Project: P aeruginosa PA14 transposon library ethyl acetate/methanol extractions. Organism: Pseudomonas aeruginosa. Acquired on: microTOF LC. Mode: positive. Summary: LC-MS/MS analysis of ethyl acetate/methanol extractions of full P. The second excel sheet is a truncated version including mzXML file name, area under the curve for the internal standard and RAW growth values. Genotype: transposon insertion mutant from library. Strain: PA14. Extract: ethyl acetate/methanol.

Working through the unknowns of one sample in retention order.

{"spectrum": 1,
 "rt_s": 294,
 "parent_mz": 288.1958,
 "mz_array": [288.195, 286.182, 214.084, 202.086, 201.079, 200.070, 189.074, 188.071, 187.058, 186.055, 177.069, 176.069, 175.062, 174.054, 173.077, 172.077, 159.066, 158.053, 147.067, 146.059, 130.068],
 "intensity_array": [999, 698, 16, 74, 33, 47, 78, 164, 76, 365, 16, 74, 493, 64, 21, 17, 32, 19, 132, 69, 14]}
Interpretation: The ion is C18H26NO2+.

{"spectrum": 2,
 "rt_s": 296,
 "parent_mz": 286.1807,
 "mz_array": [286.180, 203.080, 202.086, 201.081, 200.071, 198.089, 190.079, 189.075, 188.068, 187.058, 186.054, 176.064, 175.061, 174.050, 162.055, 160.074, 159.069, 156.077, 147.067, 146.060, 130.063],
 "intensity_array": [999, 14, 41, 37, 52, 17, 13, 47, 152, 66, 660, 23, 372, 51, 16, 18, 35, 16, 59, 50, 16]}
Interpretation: Reads as calcium adduct ion (CaC15H29NNa+). Confidence 0.79.

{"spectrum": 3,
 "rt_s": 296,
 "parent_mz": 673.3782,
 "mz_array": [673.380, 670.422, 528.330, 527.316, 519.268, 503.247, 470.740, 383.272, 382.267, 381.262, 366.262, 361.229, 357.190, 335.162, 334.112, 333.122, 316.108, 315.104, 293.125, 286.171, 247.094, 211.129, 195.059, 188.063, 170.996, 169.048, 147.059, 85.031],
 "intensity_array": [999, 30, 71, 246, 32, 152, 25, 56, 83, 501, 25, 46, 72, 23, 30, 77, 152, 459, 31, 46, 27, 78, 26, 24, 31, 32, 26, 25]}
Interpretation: [M+Na]+ of C32H58O13; a weak lead is Rha-Rha-C10-C10, CCCCCCCC(CC(=O)O)OC(=O)CC(CCCCCCC)OC1OC(C)C(O)C(O)C1OC1OC(C)C(O)C(O)C1O or something close to it. Class: Fatty Acyls. Confidence 0.64.
Possible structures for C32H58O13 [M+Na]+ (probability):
Rha-Rha-C10-C10, CCCCCCCC(CC(=O)O)OC(=O)CC(CCCCCCC)OC1OC(C)C(O)C(O)C1OC1OC(C)C(O)C(O)C1O 0.64
CCCCCCCC(CC(=O)O)OC(=O)CC(CCCCCCC)OC1OC(C)C(O)C(OC2OC(C)C(O)C(O)C2O)C1O 0.06
CCCCCCCC(CC(=O)O)OC(=O)CC(CCCCCCC)OC1(OC2OC(C)C(O)C(O)C2O)COC(C)C(O)C1O 0.05
CCCCCC(C)C(CC(=O)O)OC(=O)CC(OC1OC(C)C(O)C(O)C1OC1OC(C)C(O)C(O)C1O)C(C)CCCCC 0.04
something else 0.21
Assigned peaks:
m/z 673.380 C32H58NaO13+ precursor
m/z 527.316 C26H48NaO9+
m/z 293.125 C12H21O8+
m/z 211.129 C10H20NaO3+

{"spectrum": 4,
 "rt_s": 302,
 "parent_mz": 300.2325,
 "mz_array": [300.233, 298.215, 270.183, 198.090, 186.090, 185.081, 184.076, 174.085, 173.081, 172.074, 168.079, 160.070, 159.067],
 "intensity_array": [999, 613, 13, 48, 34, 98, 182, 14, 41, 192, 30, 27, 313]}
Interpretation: The ion is C20H30NO+.

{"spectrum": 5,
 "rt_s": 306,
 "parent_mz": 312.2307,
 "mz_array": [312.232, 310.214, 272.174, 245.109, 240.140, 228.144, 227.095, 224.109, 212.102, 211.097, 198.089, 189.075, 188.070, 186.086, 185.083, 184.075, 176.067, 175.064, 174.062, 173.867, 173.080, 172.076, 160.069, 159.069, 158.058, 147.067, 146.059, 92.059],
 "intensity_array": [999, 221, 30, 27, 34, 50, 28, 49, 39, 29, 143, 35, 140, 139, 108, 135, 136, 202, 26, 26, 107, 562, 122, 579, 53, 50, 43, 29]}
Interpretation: C21H30NO+; most likely C21H29NO as [M+H]+. No structure assigned. This scan alone may not settle the call. Confidence 0.73.
Possible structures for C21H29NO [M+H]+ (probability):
2-(3'-(2'-hexylcyclopropyl)propyl)-4-hydroxyquinoline, CCCCCCC1CC1CCCc1cc(=O)c2ccccc2[nH]1 0.06
CCCCCCC=CCCCCc1cc(=O)c2ccccc2[nH]1 (in silico) 0.04
something else 0.90
Assigned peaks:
m/z 312.232 C21H30NO+ precursor
m/z 240.140 C16H18NO+ loss of C5H12
m/z 198.089 C13H12NO+
m/z 184.075 C12H10NO+
m/z 172.076 C11H10NO+
m/z 146.059 C9H8NO+

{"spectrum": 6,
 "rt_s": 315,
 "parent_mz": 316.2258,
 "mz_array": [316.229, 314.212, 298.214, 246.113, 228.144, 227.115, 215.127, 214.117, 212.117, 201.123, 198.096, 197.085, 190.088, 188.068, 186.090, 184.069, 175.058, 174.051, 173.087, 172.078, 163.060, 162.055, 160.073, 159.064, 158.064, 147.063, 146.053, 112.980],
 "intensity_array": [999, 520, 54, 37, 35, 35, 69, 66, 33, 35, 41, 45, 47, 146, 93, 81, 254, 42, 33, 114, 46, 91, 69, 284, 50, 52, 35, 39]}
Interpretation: Ion formula probably C20H30NO2+. This scan alone may not settle the call.

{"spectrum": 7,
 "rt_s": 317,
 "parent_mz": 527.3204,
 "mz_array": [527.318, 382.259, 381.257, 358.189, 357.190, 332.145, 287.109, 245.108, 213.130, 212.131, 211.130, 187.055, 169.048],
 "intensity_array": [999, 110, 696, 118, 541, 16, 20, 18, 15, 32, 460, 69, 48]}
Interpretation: Likely Rha-C10-C10, CCCCCCCC(CC(=O)O)OC(=O)CC(CCCCCCC)OC1OC(C)C(O)C(O)C1O or a close isomer (C26H48O9, [M+Na]+). Confidence 0.81.
Possible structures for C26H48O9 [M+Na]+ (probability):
Rha-C10-C10, CCCCCCCC(CC(=O)O)OC(=O)CC(CCCCCCC)OC1OC(C)C(O)C(O)C1O 0.81
something else 0.19
Assigned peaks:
m/z 527.318 C26H48NaO9+ precursor
m/z 381.257 C20H38NaO5+
m/z 211.130 C10H20NaO3+

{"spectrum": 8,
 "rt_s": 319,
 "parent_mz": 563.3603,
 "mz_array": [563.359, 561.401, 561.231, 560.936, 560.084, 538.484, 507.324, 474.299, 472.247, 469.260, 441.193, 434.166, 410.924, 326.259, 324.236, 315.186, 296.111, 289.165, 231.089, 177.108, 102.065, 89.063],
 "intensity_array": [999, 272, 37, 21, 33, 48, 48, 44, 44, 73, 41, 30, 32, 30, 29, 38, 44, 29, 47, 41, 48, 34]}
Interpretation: Ion formula probably C30H52NaO8+. This scan alone may not settle the call.

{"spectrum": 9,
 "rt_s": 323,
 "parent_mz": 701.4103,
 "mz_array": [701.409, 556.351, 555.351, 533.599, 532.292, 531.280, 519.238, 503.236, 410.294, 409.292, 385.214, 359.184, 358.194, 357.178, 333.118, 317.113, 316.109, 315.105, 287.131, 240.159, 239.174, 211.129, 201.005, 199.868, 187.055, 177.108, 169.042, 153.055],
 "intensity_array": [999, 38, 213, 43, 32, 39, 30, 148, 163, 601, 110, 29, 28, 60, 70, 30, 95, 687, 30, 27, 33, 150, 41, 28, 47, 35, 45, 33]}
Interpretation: [M+Na]+ of C34H62O13; a weak lead is CCCCCCCCCC(CC(=O)O)OC(=O)CC(CCCCCCC)OC1OC(C)C(O)C(O)C1OC1OC(C)C(O)C(O)C1O or something close to it. Confidence 0.52.
Possible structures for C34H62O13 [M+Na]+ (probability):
CCCCCCCCCC(CC(=O)O)OC(=O)CC(CCCCCCC)OC1OC(C)C(O)C(O)C1OC1OC(C)C(O)C(O)C1O 0.38
something else 0.62
Assigned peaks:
m/z 701.409 C34H62NaO13+ precursor
m/z 555.351 C28H52NaO9+
m/z 211.129 C10H20NaO3+
m/z 201.005 C7H5O7+
m/z 153.055 C8H9O3+

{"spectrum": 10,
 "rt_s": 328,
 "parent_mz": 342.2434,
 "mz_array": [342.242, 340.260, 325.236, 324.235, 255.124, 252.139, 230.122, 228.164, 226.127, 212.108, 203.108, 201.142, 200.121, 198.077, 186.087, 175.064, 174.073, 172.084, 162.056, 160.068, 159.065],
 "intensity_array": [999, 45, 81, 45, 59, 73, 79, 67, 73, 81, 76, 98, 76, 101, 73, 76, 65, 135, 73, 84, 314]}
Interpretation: Ion formula probably C22H32NO2+. This scan alone may not settle the call.

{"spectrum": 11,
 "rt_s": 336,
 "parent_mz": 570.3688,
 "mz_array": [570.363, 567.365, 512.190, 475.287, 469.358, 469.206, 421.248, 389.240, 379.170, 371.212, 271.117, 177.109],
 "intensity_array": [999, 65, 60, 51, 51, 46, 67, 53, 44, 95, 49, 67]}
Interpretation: Ion formula probably C28H53NNaO9+. This ion alone may not settle the call. Confidence 0.67.
Assigned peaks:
m/z 570.363 C28H53NNaO9+ precursor
m/z 469.358 C27H49O6+

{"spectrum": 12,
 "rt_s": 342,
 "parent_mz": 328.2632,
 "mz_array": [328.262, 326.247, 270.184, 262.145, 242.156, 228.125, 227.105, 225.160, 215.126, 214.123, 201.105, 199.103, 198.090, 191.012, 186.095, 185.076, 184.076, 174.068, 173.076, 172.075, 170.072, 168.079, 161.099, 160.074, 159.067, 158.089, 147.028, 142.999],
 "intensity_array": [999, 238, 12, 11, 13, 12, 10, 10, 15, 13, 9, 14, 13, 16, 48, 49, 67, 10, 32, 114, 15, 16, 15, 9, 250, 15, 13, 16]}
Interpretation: Likely 2-Tridecyl-1H-quinolin-4-one, CCCCCCCCCCCCCc1cc(=O)c2ccccc2[nH]1 or a close isomer (C22H33NO, [M+H]+).

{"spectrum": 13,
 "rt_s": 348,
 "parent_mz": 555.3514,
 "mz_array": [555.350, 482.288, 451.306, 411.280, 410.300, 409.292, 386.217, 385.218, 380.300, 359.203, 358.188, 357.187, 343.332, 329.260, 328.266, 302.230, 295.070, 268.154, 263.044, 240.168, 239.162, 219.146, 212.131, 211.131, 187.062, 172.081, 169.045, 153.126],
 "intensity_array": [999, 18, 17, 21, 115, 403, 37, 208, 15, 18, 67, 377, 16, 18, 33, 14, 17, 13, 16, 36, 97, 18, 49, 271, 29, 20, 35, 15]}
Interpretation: [M+Na]+ of C28H52O9; a weak lead is CCCCCCCCCC(CC(=O)O)OC(=O)CC(CCCCCCC)OC1OC(C)C(O)C(O)C1O or something close to it. Confidence 0.52.
Possible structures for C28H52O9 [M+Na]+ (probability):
CCCCCCCCCC(CC(=O)O)OC(=O)CC(CCCCCCC)OC1OC(C)C(O)C(O)C1O 0.40
CCCCCCCCCC(CC(=O)OC(CCCCCCC)CC(=O)O)OC1OC(C)C(O)C(O)C1O 0.15
something else 0.45
Assigned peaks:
m/z 555.350 C28H52NaO9+ precursor
m/z 409.292 C22H42NaO5+
m/z 187.062 C8H11O5+
m/z 169.045 C6H10NaO4+

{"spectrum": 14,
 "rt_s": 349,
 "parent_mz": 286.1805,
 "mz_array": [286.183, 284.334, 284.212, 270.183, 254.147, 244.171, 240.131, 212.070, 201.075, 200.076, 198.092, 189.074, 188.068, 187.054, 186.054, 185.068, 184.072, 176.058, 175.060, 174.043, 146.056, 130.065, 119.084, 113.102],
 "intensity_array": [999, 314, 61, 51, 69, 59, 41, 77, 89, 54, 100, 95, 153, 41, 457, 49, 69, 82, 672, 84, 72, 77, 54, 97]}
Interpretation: Ion formula probably C18H24NO2+.

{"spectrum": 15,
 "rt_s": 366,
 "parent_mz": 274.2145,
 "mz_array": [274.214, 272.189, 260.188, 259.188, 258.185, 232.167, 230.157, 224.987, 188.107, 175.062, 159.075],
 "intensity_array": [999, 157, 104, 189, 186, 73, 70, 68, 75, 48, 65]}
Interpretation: Ion formula probably C18H28NO+. This scan alone may not settle the call.

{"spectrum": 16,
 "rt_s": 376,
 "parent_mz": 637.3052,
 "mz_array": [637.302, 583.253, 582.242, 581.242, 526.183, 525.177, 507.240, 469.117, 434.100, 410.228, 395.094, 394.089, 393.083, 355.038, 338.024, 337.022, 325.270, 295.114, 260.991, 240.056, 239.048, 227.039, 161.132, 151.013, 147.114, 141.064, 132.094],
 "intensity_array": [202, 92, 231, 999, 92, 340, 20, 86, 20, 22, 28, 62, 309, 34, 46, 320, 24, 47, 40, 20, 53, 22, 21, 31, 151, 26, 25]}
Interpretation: Ion formula probably C33H51O8P2+. Confidence 0.58.
Possible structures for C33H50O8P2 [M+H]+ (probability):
CC(C)(C)c1ccc(OP2(=O)OCC3(CO2)COP(=O)(Oc2ccc(C(C)(C)C)cc2C(C)(C)C)OC3)c(C(C)(C)C)c1 0.47
something else 0.53
Assigned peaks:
m/z 637.302 C33H51O8P2+ precursor
m/z 583.253 C29H45O8P2+ loss of C4H6
m/z 581.242 C29H43O8P2+ loss of C4H8
m/z 525.177 C25H35O8P2+
m/z 469.117 C21H27O8P2+
m/z 393.083 C15H23O8P2+

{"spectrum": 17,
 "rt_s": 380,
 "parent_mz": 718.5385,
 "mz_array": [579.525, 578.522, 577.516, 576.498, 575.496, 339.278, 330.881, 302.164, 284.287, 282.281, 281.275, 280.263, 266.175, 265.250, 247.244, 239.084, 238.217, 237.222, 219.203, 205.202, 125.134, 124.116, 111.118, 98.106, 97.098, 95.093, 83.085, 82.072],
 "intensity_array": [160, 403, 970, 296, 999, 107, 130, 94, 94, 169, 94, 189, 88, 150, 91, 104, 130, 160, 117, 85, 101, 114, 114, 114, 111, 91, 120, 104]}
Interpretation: C39H77NO8P+; most likely C39H76NO8P as [M+H]+. No structure assigned. Confidence 0.90.
Assigned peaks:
m/z 577.516 C37H69O4+
m/z 282.281 C18H36NO+
m/z 280.263 C18H34NO+
m/z 266.175 C15H24NO3+
m/z 265.250 C18H33O+
m/z 247.244 C18H31+
m/z 238.217 C15H28NO+
m/z 237.222 C16H29O+
m/z 125.134 C9H17+
m/z 111.118 C8H15+
m/z 83.085 C6H11+

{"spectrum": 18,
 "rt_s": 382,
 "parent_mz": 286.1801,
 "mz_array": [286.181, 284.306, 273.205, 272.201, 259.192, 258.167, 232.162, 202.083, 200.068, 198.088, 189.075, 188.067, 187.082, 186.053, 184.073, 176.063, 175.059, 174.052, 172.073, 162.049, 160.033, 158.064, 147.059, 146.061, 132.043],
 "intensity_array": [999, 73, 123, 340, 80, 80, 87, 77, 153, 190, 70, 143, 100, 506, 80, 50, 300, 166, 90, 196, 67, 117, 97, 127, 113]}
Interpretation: Ion formula probably C18H24NO2+.

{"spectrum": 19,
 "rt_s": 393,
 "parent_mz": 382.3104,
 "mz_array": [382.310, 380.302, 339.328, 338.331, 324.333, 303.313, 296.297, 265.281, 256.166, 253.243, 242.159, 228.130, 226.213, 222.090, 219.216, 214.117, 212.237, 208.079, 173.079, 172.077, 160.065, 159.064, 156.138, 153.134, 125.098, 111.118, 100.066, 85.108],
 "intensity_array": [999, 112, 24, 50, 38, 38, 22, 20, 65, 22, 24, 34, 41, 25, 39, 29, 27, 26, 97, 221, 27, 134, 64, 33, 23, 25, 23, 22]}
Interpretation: Ion formula probably C26H40NO+. This scan alone may not settle the call.
